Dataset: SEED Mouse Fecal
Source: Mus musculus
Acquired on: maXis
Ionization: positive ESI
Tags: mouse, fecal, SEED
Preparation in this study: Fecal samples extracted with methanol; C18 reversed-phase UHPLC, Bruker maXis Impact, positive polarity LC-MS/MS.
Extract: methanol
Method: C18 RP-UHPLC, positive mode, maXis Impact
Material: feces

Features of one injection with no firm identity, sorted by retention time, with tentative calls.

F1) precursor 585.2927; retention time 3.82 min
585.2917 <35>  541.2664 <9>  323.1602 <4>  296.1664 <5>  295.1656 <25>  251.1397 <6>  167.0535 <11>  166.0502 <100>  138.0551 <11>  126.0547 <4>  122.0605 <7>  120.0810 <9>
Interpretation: Small ions: 138.0551 C7H8NO2+, 122.0605 C7H8NO+, 120.0810 C8H10N+. No confident formula. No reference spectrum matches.

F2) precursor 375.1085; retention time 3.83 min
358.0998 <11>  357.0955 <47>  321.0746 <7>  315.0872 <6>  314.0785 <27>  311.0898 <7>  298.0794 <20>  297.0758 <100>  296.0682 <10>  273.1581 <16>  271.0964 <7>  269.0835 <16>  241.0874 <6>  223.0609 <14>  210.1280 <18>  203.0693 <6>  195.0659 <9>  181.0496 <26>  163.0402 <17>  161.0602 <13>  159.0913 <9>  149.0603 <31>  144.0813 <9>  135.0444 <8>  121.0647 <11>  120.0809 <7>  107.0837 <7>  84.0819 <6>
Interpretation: C19H19O8+; most likely C19H18O8 as [M+H]+. No structure assigned. Confidence 0.87.
Peak formulas, by exact mass: 121.0647: C8H9O+; 135.0444: C8H7O2+; 149.0603: C9H9O2+; 161.0602: C10H9O2+; 163.0402: C9H7O3+; 181.0496: C9H9O4+; 195.0659: C10H11O4+; 223.0609: C11H11O5+; 241.0874: C15H13O3+; 271.0964: C16H15O4+; 297.0758: C17H13O5+ (C2H6O3 lost); 314.0785: C17H14O6+•; 315.0872: C17H15O6+ (C2H4O2 lost)

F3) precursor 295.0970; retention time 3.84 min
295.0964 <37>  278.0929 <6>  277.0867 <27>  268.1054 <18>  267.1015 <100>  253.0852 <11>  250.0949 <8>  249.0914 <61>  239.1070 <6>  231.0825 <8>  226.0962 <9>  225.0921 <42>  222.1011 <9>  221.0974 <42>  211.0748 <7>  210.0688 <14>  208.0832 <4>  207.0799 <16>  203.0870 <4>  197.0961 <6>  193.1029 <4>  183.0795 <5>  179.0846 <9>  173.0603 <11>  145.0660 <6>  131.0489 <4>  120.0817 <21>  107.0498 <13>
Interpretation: Precursor loses H2O to 277.0867, CO to 267.1015, CH2O2 to 249.0914, C2H2O3 to 221.0974. Formula candidates: C18H15O4+ (score 0.95, explains 55%). If right, neutral C18H14O4, [M+H]+. Under C18H15O4+: main product ions: 277.0867 C18H13O3+, 267.1015 C17H15O3+, 249.0914 C17H13O2+, 239.1070 C16H15O2+, 225.0921 C15H13O2+, 221.0974 C16H13O+, 203.0870 C16H11+, 197.0961 C14H13O+, 173.0603 C11H9O2+, 145.0660 C10H9O+, 131.0489 C9H7O+, 107.0498 C7H7O+. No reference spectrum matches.

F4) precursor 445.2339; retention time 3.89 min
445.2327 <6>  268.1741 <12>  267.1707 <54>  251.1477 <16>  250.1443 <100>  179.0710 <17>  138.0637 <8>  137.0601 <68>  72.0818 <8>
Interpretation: [M+H]+ of C24H32N2O6; best candidate, uncertain: JBIR-94, COc1cc(CCC(=O)NCCCCNC(=O)CCc2ccc(O)c(OC)c2)ccc1O. Confidence 0.69.
Structure candidates for C24H32N2O6 [M+H]+, most likely first: JBIR-94, COc1cc(CCC(=O)NCCCCNC(=O)CCc2ccc(O)c(OC)c2)ccc1O 69%; none of these 31%
Peak formulas, by exact mass: 72.0818: C4H10N+; 137.0601: C8H9O2+; 179.0710: C10H11O3+; 250.1443: C14H20NO3+; 267.1707: C14H23N2O3+; 445.2327: C24H33N2O6+ precursor

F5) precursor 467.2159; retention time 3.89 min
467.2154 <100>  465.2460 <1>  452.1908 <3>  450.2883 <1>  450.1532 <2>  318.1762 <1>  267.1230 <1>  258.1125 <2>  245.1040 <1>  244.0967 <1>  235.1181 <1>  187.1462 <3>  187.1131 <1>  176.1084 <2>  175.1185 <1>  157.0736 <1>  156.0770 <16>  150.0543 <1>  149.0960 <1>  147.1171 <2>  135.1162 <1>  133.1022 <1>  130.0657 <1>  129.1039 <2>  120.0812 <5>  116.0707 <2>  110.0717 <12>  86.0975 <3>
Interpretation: [M+Na]+ of C24H32N2O6; best candidate, uncertain: JBIR-94, COc1cc(CCC(=O)NCCCCNC(=O)CCc2ccc(O)c(OC)c2)ccc1O. Another ion of the same compound would help confirm this. Confidence 0.56.
Peak formulas, by exact mass: 86.0975: C5H12N+; 116.0707: C5H10NO2+; 120.0812: C8H10N+; 130.0657: C9H8N+; 133.1022: C10H13+; 147.1171: C11H15+; 149.0960: C10H13O+; 157.0736: C8H10N2Na+; 176.1084: C11H14NO+; 187.1131: C13H15O+; 235.1181: C10H19O6+; 244.0967: C14H14NO3+; 258.1125: C15H16NO3+; 267.1230: C14H19O5+; 467.2154: C24H32N2NaO6+ precursor

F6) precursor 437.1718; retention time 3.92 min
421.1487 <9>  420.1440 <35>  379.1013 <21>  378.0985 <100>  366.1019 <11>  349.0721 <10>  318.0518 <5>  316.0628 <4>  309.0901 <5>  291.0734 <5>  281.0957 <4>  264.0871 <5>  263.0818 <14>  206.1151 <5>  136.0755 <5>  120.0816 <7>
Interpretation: Precursor loses C3H9N to 378.0985. Small ions: 120.0816 C8H10N+. No confident formula. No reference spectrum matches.

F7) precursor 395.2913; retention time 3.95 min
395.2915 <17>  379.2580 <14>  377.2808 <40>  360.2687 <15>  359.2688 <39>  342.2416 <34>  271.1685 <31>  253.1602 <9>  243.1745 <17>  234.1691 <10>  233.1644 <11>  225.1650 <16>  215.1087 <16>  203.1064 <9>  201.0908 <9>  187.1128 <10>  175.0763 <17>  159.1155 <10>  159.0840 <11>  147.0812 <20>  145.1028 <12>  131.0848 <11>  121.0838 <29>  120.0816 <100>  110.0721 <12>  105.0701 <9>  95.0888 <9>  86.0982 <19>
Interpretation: C22H39N2O4+; most likely C22H38N2O4 as [M+H]+. No structure assigned.

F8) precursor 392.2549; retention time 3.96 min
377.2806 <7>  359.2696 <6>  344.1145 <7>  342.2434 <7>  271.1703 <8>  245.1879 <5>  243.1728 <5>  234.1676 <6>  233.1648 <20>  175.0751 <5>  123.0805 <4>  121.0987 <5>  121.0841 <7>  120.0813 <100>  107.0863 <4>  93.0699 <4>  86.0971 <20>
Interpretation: [M+H]+ of C21H33N3O4; a weak lead is Phe-Ile-Leu, CCC(C)C(NC(=O)C(N)Cc1ccccc1)C(=O)NC(CC(C)C)C(=O)O or something close to it. Confidence 0.51.
Peak formulas, by exact mass: 86.0971: C5H12N+; 93.0699: C7H9+; 107.0863: C8H11+; 120.0813: C8H10N+; 175.0751: C11H11O2+; 233.1648: C14H21N2O+; 271.1703: C18H23O2+

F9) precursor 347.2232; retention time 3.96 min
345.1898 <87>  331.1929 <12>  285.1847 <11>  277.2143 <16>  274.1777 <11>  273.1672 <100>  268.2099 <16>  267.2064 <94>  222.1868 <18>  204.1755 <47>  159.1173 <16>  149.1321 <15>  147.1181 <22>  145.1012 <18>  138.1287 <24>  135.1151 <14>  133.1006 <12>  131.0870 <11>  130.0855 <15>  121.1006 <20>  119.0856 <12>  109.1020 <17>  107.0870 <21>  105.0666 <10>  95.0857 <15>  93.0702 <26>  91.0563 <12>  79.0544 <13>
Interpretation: Best ion formula, uncertain: C21H31O4+. This scan alone may not settle the call. Some main peaks are unassigned, so the spectrum may be mixed.

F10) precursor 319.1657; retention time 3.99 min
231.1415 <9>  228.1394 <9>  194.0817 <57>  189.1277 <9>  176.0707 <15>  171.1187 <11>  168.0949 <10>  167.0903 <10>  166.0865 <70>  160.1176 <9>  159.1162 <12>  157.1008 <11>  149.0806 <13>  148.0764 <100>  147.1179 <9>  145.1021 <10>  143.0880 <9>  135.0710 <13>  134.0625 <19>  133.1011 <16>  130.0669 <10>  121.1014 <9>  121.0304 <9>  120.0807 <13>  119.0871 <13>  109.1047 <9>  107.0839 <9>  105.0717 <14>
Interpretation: C17H23N2O4+; most likely C17H22N2O4 as [M+H]+. No structure assigned. Confidence 0.89.
Peak formulas, by exact mass: 120.0807: C8H10N+; 121.1014: C9H13+; 133.1011: C10H13+; 145.1021: C11H13+; 147.1179: C11H15+; 148.0764: C9H10NO+; 157.1008: C12H13+; 166.0865: C9H12NO2+; 176.0707: C10H10NO2+; 189.1277: C13H17O+; 194.0817: C10H12NO3+; 228.1394: C15H18NO+ (C2H5NO3 lost)

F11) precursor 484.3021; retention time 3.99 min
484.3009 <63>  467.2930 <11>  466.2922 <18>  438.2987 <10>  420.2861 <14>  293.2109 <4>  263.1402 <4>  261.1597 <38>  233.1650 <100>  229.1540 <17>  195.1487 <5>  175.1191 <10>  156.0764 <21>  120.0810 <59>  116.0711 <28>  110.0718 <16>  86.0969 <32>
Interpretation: Precursor loses H2O to 466.2922, CH2O2 + H2O to 420.2861. Small ions: 120.0810 C8H10N+, 116.0711 C5H10NO2+, 110.0718 C5H8N3+, 86.0969 C5H12N+. Possible markers: 120.0810 (phenylalanine immonium), 110.0718 (histidine immonium), 86.0969 (leucine or isoleucine immonium). No confident formula. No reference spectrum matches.

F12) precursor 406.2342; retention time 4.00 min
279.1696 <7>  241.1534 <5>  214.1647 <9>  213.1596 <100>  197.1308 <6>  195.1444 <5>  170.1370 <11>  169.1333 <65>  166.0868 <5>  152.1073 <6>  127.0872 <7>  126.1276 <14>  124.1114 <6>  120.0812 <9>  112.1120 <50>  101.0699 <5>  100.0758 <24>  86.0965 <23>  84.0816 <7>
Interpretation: Best ion formula, uncertain: C21H32N3O5+. Confidence 0.71.
Peak formulas, by exact mass: 84.0816: C5H10N+; 86.0965: C5H12N+; 100.0758: C5H10NO+; 112.1120: C7H14N+; 120.0812: C8H10N+; 126.1276: C8H16N+; 127.0872: C6H11N2O+; 152.1073: C9H14NO+; 166.0868: C9H12NO2+; 169.1333: C9H17N2O+; 213.1596: C11H21N2O2+

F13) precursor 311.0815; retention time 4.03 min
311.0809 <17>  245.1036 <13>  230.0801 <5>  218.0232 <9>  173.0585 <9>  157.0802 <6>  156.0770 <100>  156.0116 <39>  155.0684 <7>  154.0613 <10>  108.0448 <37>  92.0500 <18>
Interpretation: [M+H]+ of C12H14N4O4S, probably Sulfadimethoxine, COc1cc(NS(=O)(=O)c2ccc(N)cc2)nc(OC)n1. Confidence 0.79.
Structure candidates for C12H14N4O4S [M+H]+, most likely first: Sulfadimethoxine, COc1cc(NS(=O)(=O)c2ccc(N)cc2)nc(OC)n1 79%; sulphamoprine, COc1cc(OC)nc(NS(=O)(=O)c2ccc(N)cc2)n1 9%; Sulfadoxine, COc1ncnc(NS(=O)(=O)c2ccc(N)cc2)c1OC 5%; none of these 7%
Peak formulas, by exact mass: 92.0500: C6H6N+ (*c1ccc(N)cc1); 108.0448: C6H6NO+; 154.0613: C6H8N3O2+ (*Nc1cc(OC)nc(OC)n1); 156.0116: C6H6NO2S+ (*S(=O)(=O)c1ccc(N)cc1); 156.0770: C6H10N3O2+ (*Nc1cc(OC)nc(OC)n1); 218.0232: C6H8N3O4S+ (*S(=O)(=O)Nc1cc(OC)nc(OC)n1); 245.1036: C12H13N4O2+ (H2O2S lost); 311.0809: C12H15N4O4S+ precursor

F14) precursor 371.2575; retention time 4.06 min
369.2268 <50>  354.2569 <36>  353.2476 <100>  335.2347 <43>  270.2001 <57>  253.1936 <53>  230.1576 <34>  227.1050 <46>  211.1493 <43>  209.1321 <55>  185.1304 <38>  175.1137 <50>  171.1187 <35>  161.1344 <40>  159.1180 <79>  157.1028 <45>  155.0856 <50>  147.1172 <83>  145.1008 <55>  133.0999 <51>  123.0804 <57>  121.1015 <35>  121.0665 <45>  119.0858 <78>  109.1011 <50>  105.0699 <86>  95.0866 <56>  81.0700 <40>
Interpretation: Best ion formula, uncertain: C24H35O3+. Confidence 0.55.
Peak formulas, by exact mass: 81.0700: C6H9+; 95.0866: C7H11+; 105.0699: C8H9+; 109.1011: C8H13+; 119.0858: C9H11+; 121.1015: C9H13+; 145.1008: C11H13+; 147.1172: C11H15+; 155.0856: C12H11+; 159.1180: C12H15+; 211.1493: C16H19+; 353.2476: C24H33O2+ (H2O lost); 354.2569: C24H34O2+•

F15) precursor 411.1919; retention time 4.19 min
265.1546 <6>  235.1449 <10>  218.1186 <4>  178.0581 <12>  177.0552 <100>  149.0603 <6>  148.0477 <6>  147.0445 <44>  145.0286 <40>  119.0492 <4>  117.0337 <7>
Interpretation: [M+H]+ of C23H26N2O5, probably COc1cc(C=CC(=O)NCCCCNC(=O)C=Cc2ccc(O)cc2)ccc1O. Confidence 0.72.
Structure candidates for C23H26N2O5 [M+H]+, most likely first: COc1cc(C=CC(=O)NCCCCNC(=O)C=Cc2ccc(O)cc2)ccc1O 72%; Coumaroyl feruloylputrescine, COc1cc(C=CC(=O)N(CCCCN)C(=O)C=Cc2ccc(O)cc2)ccc1O 4%; none of these 24%
Peak formulas, by exact mass: 117.0337: C8H5O+; 119.0492: C8H7O+ (*C=Cc1ccc(O)cc1); 145.0286: C9H5O2+; 147.0445: C9H7O2+ coumaroyl acylium; 149.0603: C9H9O2+; 177.0552: C10H9O3+ feruloyl acylium; 218.1186: C13H16NO2+ (*CCCCNC(=O)C=Cc1ccc(O)cc1); 235.1449: C13H19N2O2+ (*NCCCCNC(=O)C=Cc1ccc(O)cc1); 265.1546: C14H21N2O3+
